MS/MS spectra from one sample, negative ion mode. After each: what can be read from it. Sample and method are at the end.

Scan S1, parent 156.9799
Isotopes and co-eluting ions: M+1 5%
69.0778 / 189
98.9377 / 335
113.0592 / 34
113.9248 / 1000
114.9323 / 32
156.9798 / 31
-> Likely inorganic or metal-containing ion. RT = 6.4 min Collision energy 21.5.

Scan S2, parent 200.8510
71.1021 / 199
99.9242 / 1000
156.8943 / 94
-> Likely inorganic or metal-containing ion. A better scan would help confirm this. The spectrum may be mixed. RT = 6.4 min Collision energy 21.5.

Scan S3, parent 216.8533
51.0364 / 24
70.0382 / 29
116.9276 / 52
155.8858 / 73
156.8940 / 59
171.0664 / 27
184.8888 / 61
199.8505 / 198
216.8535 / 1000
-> Likely inorganic or metal-containing ion. RT = 6.4 min Collision energy 21.5.

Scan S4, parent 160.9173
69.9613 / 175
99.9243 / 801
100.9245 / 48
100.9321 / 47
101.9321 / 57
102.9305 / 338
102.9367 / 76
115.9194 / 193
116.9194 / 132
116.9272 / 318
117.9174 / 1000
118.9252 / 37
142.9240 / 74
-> Likely inorganic or metal-containing ion. The spectrum may be mixed. RT = 6.4 min Collision energy 21.5.

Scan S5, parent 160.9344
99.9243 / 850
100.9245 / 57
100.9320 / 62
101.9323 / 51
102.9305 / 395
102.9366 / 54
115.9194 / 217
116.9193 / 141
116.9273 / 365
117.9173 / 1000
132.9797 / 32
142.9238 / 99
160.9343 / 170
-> Likely inorganic or metal-containing ion. The spectrum may be mixed. RT = 6.4 min Collision energy 21.5.

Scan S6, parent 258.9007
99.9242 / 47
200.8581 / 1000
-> Likely inorganic or metal-containing ion. A better scan would help confirm this. RT = 6.4 min Collision energy 21.5.

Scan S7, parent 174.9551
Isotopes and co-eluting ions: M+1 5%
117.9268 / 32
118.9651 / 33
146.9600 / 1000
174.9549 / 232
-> Likely inorganic or metal-containing ion. RT = 6.5 min Collision energy 21.5.

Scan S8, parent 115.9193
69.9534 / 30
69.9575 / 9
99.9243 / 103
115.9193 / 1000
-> Likely inorganic or metal-containing ion. A better scan would help confirm this. RT = 6.5 min Collision energy 21.5.

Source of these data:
Source: Solanum lycopersicum
MS platform: Thermo Q Exactive Plus Orbitrap
Preparation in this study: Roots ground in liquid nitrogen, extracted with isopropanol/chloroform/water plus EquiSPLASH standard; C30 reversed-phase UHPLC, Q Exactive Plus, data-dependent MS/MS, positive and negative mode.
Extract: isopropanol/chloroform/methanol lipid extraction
Strain: Moneymaker
Treatment: control (no waterlogging)
Method: C30 reversed phase, negative mode
Material: roots
Title: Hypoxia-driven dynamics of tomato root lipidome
